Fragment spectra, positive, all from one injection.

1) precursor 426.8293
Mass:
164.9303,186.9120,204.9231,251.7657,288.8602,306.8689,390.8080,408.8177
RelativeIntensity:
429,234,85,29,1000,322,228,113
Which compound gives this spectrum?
Likely inorganic or metal-containing ion. Confidence 0.80. Eluted at 0.4 min.

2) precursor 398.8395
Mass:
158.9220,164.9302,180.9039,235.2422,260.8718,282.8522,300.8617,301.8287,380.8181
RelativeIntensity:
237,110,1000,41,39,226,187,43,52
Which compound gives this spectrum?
Likely inorganic or metal-containing ion. Confidence 0.80. Eluted at 0.4 min.

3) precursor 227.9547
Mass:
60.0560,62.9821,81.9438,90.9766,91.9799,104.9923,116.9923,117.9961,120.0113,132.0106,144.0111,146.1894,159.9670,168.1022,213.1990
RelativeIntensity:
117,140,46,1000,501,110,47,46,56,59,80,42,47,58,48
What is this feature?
Likely inorganic or metal-containing ion. A better scan would help confirm this. Confidence 0.78. Eluted at 0.3 min.

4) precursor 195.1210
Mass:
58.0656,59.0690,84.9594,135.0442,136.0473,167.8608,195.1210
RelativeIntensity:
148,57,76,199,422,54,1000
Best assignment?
Tentative composition C11H16NO2+. The selected precursor is its M+1 isotope peak. Eluted at 0.2 min.

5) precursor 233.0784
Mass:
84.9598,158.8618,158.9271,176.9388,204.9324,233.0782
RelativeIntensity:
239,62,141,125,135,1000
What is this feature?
Likely inorganic or metal-containing ion. Confidence 0.80. Eluted at 0.1 min.

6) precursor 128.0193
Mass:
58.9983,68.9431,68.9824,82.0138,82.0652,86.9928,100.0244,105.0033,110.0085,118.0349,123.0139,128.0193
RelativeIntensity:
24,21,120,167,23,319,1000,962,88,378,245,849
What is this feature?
Reads as magnesium adduct ion (MgC3H6NO3+). Confidence 0.73. Eluted at 0.2 min.

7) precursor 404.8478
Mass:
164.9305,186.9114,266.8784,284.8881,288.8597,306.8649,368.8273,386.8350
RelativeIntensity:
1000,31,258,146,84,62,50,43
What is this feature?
Likely inorganic or metal-containing ion. Confidence 0.80. Eluted at 0.3 min.

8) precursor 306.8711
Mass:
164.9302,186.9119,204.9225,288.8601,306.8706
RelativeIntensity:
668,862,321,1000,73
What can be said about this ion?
Likely inorganic or metal-containing ion. Confidence 0.80. Eluted at 0.3 min.

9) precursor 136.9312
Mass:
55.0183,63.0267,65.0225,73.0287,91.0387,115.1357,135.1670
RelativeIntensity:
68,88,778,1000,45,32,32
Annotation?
Not annotated. Eluted at 0.3 min.

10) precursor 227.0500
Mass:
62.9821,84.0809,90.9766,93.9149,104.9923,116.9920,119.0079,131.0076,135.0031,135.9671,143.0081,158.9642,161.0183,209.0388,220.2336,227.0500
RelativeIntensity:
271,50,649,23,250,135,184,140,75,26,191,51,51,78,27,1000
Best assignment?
Mass differences fit H2O to 209.0388. Low-mass fragments fit 84.0809 C5H10N+. Eluted at 0.4 min.

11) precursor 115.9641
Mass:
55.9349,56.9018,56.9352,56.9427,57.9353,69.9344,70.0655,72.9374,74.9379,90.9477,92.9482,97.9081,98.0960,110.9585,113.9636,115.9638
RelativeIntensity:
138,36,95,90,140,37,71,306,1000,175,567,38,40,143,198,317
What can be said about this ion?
Likely inorganic or metal-containing ion. Confidence 0.80. Eluted at 0.2 min.

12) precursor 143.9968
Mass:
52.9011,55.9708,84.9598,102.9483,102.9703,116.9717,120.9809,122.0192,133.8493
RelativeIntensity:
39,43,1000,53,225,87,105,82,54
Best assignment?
Likely inorganic or metal-containing ion. Confidence 0.80. Eluted at 0.1 min.

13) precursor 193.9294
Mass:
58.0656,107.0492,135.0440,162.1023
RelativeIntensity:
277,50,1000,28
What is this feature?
Likely inorganic or metal-containing ion. A better scan would help confirm this. Confidence 0.71. Eluted at 0.3 min.

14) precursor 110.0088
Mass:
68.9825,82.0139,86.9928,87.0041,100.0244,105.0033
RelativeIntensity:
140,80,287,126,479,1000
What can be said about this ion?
Reads as magnesium adduct ion (MgC3H4NO2+). Confidence 0.97. Eluted at 0.2 min.

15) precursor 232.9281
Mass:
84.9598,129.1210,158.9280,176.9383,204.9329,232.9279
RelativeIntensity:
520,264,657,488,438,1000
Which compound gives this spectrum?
Likely inorganic or metal-containing ion. A better scan would help confirm this. Confidence 0.78. Eluted at 0.1 min.

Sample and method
Source given for the study: environmental samples
Mass spectrometer: Q Exactive
Preparation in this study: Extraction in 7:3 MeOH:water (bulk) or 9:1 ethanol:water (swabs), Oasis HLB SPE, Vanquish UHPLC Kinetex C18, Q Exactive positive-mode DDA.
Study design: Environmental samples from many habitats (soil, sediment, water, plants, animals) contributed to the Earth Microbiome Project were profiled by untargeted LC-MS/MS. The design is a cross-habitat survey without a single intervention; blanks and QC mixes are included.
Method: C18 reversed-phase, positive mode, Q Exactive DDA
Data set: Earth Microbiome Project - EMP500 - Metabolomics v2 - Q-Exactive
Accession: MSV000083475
